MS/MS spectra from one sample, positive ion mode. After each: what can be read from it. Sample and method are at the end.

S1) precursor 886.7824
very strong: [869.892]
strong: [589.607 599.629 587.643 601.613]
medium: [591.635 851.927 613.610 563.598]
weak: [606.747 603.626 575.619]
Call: Tentative composition C56H104NO6+. A better scan would help confirm this. It comes off at 27.7 min.

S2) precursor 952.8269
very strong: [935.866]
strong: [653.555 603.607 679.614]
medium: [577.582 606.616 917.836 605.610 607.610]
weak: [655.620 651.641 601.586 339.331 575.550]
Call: Tentative composition C61H110NO6+. Much of the strong signal is not assigned to this ion. It comes off at 28.0 min.

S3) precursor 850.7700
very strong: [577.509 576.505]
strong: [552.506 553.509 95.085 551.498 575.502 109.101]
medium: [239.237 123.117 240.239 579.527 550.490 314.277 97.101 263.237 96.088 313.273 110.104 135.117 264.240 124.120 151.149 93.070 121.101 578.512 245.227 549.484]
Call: Tentative composition C53H102NO6+. The selected precursor is its M+2 isotope peak. It comes off at 27.9 min.

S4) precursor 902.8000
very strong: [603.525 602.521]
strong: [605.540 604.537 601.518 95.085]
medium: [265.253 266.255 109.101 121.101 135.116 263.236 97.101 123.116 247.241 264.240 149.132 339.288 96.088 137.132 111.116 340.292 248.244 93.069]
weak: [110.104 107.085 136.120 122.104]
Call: Small ions: 149.132 C11H17+, 135.116 C10H15+, 123.116 C9H15+, 121.101 C9H13+, 109.101 C8H13+, 97.101 C7H13+, 95.085 C7H11+. No formula scored well. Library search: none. It comes off at 27.7 min.

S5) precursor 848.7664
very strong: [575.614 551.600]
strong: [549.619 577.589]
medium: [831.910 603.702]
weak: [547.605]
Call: Ion formula C53H102NO6+; adduct and structure open. A better scan would help confirm this. (p = 0.98). It comes off at 27.8 min.
Fragment ions: 577.589: C39H77O2+

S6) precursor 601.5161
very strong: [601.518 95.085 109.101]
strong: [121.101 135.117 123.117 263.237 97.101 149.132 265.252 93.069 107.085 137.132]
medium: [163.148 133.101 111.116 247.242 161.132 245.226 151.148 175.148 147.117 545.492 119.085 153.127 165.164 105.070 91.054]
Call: Likely formula C39H70O5 ([M+H-H2O]+, ion C39H69O4+). (p = 0.85). It comes off at 27.7 min.
Fragment ions: 601.518: precursor; 545.492: C36H65O3+ (loss of C3H4O); 265.252: C18H33O+; 263.237: C18H31O+; 247.242: C18H31+; 245.226: C18H29+; 175.148: C13H19+; 165.164: C12H21+; 163.148: C12H19+; 161.132: C12H17+; 153.127: C10H17O+; 151.148: C11H19+; 149.132: C11H17+; 147.117: C11H15+; 137.132: C10H17+; 135.117: C10H15+; 133.101: C10H13+; 123.117: C9H15+; 121.101: C9H13+; 119.085: C9H11+; 111.116: C8H15+; 109.101: C8H13+; 107.085: C8H11+; 105.070: C8H9+; 97.101: C7H13+; 95.085: C7H11+; 93.069: C7H9+; 91.054: C7H7+

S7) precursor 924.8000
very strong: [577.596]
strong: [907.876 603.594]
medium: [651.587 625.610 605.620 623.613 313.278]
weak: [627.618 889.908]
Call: Ion formula C59H106NO6+; adduct and structure open. A better scan would help confirm this. It comes off at 27.9 min.

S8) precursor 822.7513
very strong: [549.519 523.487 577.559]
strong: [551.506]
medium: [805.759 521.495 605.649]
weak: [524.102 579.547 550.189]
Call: Tentative composition C51H100NO6+. A better scan would help confirm this. It comes off at 27.8 min.

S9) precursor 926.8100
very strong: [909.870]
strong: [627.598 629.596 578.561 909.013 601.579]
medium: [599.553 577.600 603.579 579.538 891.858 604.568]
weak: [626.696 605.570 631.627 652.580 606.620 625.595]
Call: Ion formula C59H108NO6+; adduct and structure open. A better scan would help confirm this. It comes off at 27.8 min.

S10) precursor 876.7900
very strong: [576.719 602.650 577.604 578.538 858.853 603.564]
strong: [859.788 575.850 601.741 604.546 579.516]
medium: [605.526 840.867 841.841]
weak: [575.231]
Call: Tentative composition C55H104NO6+. The selected precursor is its M+2 isotope peak. It comes off at 27.7 min.

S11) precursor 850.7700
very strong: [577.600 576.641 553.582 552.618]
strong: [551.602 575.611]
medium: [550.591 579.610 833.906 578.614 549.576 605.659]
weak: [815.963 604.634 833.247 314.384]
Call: Tentative composition C53H102NO6+. The selected precursor is its M+2 isotope peak. It comes off at 27.9 min.

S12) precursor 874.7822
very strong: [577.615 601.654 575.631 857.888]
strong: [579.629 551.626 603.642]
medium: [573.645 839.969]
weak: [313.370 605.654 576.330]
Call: Tentative composition C55H104NO6+. It comes off at 28.0 min.

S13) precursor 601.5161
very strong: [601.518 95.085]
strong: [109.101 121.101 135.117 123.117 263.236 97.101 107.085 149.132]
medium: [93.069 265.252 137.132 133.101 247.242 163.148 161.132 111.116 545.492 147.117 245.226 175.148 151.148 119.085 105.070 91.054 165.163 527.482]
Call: Likely formula C39H70O5 ([M+H-H2O]+, ion C39H69O4+). (p = 0.85). It comes off at 27.9 min.
Fragment ions: 601.518: precursor; 545.492: C36H65O3+ (loss of C3H4O); 527.482: C36H63O2+ (loss of C3H6O2); 265.252: C18H33O+; 263.236: C18H31O+; 247.242: C18H31+; 245.226: C18H29+; 175.148: C13H19+; 165.163: C12H21+; 163.148: C12H19+; 161.132: C12H17+; 151.148: C11H19+; 149.132: C11H17+; 147.117: C11H15+; 137.132: C10H17+; 135.117: C10H15+; 133.101: C10H13+; 123.117: C9H15+; 121.101: C9H13+; 119.085: C9H11+; 111.116: C8H15+; 109.101: C8H13+; 107.085: C8H11+; 105.070: C8H9+; 97.101: C7H13+; 95.085: C7H11+; 93.069: C7H9+; 91.054: C7H7+

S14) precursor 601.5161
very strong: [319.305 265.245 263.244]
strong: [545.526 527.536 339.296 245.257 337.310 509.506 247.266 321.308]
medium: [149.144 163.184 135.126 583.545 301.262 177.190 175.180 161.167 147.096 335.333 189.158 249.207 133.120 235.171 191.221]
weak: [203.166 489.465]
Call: Tentative composition C39H69O4+. A better scan would help confirm this. It comes off at 27.7 min.

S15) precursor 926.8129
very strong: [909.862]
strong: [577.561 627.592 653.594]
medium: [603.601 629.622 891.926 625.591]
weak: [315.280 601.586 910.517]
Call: Tentative composition C59H108NO6+. A better scan would help confirm this. Much of the strong signal is not assigned to this ion. It comes off at 28.0 min.

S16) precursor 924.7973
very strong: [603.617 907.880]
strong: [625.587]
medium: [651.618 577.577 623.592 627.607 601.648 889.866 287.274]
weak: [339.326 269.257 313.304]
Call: Tentative composition C59H106NO6+. It comes off at 27.7 min.

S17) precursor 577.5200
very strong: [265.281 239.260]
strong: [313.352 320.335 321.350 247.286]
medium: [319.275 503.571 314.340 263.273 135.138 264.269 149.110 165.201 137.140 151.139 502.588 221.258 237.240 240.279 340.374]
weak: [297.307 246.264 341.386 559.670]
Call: Ion formula C37H69O4+; adduct and structure open. A better scan would help confirm this. It comes off at 27.9 min.

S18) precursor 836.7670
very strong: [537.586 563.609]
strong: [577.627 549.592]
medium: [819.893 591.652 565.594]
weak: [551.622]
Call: Ion formula C52H102NO6+; adduct and structure open. A better scan would help confirm this. It comes off at 27.9 min.

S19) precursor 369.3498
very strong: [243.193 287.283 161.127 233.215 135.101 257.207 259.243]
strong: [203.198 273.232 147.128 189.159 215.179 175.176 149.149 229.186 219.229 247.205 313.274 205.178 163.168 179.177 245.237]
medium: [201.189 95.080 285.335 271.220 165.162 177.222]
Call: Ion formula C27H45+; adduct and structure open. A better scan would help confirm this. Much of the strong signal is not assigned to this ion. It comes off at 27.9 min.

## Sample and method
MS platform: LTQ Velos ETD
Preparation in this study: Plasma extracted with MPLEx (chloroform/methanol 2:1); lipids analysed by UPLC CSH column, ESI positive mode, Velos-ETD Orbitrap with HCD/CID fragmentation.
Run type: pooled QC
Method: LC-MS/MS lipidomics, positive mode
Study: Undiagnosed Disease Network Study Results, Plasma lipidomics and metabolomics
